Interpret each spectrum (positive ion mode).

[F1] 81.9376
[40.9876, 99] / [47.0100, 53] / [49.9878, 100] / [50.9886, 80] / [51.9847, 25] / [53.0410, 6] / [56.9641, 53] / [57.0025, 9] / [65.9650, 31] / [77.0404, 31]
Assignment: Reads as inorganic or metal-containing ion. (p = 0.80).

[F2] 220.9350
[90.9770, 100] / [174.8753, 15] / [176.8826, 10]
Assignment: Reads as inorganic or metal-containing ion. (p = 0.65).

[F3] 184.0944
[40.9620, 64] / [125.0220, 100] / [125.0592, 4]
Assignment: The ion is C7H15NNaO3+. This ion alone may not settle the call.

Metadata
Sample origin: Homo sapiens
Acquired on: 6545 Q-TOF LC/MS
Dose: 15 uL injection
Project: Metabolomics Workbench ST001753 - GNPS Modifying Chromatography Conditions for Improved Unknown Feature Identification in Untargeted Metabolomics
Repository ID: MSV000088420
